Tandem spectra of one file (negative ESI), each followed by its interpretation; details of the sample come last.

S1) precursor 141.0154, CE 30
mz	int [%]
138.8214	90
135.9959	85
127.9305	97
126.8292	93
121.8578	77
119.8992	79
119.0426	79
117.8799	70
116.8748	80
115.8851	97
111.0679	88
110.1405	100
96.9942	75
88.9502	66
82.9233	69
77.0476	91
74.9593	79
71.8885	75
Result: Likely inorganic or metal-containing ion. Retention time: 753 s.

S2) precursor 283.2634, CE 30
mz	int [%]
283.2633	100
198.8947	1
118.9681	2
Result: Best ion formula, uncertain: C18H35O2-. Retention time: 754 s.

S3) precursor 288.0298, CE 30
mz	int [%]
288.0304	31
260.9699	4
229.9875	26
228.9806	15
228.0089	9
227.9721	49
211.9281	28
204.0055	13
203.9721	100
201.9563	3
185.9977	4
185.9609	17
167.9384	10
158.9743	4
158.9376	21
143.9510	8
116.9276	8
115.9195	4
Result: Likely inorganic or metal-containing ion. Retention time: 754 s.

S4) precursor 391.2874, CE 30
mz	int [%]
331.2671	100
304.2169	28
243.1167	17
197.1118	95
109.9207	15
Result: Best ion formula, uncertain: C21H43O4S-. This scan alone may not settle the call. Some main peaks are unassigned, so the spectrum may be mixed. Retention time: 754 s.

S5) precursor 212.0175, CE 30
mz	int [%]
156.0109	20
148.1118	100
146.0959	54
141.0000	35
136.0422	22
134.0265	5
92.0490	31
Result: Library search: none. No formula scored well. The spectrum may be mixed. Retention time: 754 s.

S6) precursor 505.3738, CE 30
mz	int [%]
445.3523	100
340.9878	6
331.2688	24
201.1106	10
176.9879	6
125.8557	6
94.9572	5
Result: Best ion formula, uncertain: C27H53O8-. This scan alone may not settle the call. Retention time: 752 s.
Assigned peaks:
- 445.3523 C25H49O6- (loss of C2H4O2)

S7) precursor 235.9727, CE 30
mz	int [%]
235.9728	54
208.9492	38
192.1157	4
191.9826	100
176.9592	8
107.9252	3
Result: Likely inorganic or metal-containing ion. Retention time: 754 s.

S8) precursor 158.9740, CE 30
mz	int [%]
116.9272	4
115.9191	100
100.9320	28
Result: Likely inorganic or metal-containing ion. Retention time: 753 s.

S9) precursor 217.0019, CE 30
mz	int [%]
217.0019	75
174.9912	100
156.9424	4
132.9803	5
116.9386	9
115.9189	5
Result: Likely inorganic or metal-containing ion. This scan alone may not settle the call. Retention time: 754 s.

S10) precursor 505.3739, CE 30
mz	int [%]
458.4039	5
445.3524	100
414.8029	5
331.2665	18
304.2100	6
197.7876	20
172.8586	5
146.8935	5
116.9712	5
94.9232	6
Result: Best ion formula, uncertain: C27H53O8-. This scan alone may not settle the call. Retention time: 755 s.
Assigned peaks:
- 445.3524 C25H49O6- (loss of C2H4O2)

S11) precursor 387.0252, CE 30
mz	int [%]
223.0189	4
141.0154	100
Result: Likely salt cluster ion: C10H15O10Na4-. Retention time: 755 s.

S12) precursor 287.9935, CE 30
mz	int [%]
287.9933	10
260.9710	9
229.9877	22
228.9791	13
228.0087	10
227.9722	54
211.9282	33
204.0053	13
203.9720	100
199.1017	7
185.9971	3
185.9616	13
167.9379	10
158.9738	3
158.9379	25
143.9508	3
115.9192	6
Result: Likely inorganic or metal-containing ion. The spectrum may be mixed. Retention time: 753 s.

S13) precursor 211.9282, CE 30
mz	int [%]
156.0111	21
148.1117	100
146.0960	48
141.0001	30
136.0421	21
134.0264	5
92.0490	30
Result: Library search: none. No formula scored well. The spectrum may be mixed. Retention time: 755 s.

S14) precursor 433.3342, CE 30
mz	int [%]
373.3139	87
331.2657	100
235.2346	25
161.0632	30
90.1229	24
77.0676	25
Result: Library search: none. Ranked ion formulas (unconfirmed): C24H49O4S-, score 0.33. Retention time: 754 s.

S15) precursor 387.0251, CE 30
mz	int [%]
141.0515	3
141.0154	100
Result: Likely salt cluster ion: C10H15O10Na4-. Retention time: 752 s.

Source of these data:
Acquired on: Thermo Q Exactive Plus Orbitrap
Run details: run type: pooled QC; method: CSH, negative mode; material: Jejunum
Study: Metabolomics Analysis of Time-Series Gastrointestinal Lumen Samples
